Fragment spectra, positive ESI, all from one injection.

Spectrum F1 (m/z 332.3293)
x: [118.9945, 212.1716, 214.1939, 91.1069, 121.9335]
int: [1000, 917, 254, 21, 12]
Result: The ion is C23H42N+. This scan alone may not settle the call. Much of the strong signal is not assigned to this ion. tR 7.1 min.

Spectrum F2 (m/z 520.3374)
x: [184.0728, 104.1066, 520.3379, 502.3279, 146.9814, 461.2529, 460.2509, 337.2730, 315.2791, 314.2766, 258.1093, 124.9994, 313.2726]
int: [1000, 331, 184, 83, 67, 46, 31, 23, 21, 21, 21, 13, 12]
annotation: ["C5H15NO4P+", "C5H14NO+", "C26H51NO7P+ precursor", "C26H49NO6P+", null, null, null, null, null, null, null, null, null]
Result: C26H51NO7P+; most likely C26H50NO7P as [M+H]+. No structure assigned. Likely class: Glycerophospholipids. tR 7.1 min.

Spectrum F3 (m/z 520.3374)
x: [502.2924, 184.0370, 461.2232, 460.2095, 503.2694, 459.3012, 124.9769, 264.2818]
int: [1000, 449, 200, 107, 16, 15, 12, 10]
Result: The ion is C26H51NO7P+. This scan alone may not settle the call. Much of the strong signal is not assigned to this ion. tR 7.1 min.

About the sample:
Organism or sample type: Homo sapiens
Instrument: LTQ Velos ETD
Study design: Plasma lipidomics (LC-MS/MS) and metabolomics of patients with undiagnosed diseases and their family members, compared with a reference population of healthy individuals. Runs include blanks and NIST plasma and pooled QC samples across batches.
Material: blood plasma
Clinical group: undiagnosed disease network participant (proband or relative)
Method: LC-MS/MS lipidomics, positive mode
Project: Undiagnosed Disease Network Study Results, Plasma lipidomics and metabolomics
